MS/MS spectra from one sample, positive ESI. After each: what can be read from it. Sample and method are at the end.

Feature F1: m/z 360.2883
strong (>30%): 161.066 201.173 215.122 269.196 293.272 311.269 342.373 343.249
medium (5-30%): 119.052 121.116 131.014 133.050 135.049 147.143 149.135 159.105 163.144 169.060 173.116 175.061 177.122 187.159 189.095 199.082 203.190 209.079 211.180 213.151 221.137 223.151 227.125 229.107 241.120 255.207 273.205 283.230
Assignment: Ion formula probably C23H38NO2+. Some main peaks are unassigned, so the spectrum may be mixed. Eluted at 29.7 min.

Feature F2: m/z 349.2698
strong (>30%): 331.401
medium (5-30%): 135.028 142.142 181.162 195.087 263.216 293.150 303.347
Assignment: Ion formula probably C20H38NaO3+. This ion alone may not settle the call. Eluted at 30.0 min.

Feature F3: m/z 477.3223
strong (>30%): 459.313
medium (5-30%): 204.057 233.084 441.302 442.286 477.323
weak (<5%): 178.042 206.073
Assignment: Neutral losses: H2O to 459.313, 2 H2O to 441.302. Formula candidates: C28H46ClN2O2+ (score 0.43, explains 100%); C26H45N4O2S+ (score 0.08, explains 96%). Eluted at 29.9 min.

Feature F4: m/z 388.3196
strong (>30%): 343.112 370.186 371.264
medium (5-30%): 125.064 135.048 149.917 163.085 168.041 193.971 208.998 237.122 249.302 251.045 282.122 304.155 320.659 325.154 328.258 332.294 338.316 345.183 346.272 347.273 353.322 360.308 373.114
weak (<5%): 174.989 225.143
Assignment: Ion formula probably C25H42NO2+. Eluted at 29.9 min.

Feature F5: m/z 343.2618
strong (>30%): 343.262 [C23H35O2+ precursor]
medium (5-30%): 311.236 [C22H31O+]
weak (<5%): 95.085 [C7H11+] 107.085 [C8H11+] 109.101 [C8H13+] 119.085 [C9H11+] 121.101 [C9H13+] 123.117 [C9H15+] 131.085 [C10H11+] 133.101 [C10H13+] 135.116 [C10H15+] 145.101 [C11H13+] 147.117 [C11H15+] 149.132 [C11H17+] 159.116 [C12H15+] 161.132 [C12H17+] 163.148 [C12H19+] 173.132 [C13H17+] 175.148 [C13H19+] 187.148 [C14H19+] 189.163 [C14H21+] 201.163 [C15H21+] 207.137 [C13H19O2+] 215.179 [C16H23+] 219.137 [C14H19O2+] 221.153 [C14H21O2+] 227.177 241.158 [C17H21O+] 261.185 [C17H25O2+] 269.226 [C20H29+] 283.205 [C20H27O+] 283.242 [C21H31+] 286.282 287.284 293.226 [C22H29+] 312.297
Assignment: A weak lead: FA 22:6 methyl ester, C23H34O2, [M+H]+. (p = 0.59). Eluted at 29.8 min.

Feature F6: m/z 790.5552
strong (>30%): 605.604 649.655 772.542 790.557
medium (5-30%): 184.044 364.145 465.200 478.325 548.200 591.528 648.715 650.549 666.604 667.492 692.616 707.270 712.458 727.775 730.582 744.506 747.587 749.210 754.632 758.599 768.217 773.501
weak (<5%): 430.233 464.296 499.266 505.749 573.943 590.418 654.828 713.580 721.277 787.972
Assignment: Ion formula probably C42H81NO10P+. Eluted at 29.5 min.

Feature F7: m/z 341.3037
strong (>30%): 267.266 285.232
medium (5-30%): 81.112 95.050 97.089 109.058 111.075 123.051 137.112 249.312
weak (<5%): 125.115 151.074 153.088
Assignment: Composition C21H41O3+; not identified further. A better scan would help confirm this. Some main peaks are unassigned, so the spectrum may be mixed. Eluted at 29.8 min.

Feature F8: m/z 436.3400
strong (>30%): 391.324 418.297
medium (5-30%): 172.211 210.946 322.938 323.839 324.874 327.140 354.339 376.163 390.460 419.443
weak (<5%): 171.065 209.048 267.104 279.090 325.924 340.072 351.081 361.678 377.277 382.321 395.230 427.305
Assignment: Ion formula probably C26H46NO4+. A better scan would help confirm this. Some main peaks are unassigned, so the spectrum may be mixed. Eluted at 29.6 min.

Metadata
Organism: Mus musculus
Mass spectrometer: LTQ Orbitrap Velos
This injection: strain: C57BL/6J; extract: MPLEx chloroform/methanol, lipid phase; method: LC-MS/MS lipidomics, positive mode, C18 150 mm; material: brain cortex; treatment: mock (PBS); time: 1 days
Project: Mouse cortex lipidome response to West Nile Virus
Tags: omics, lipidomics, WNV
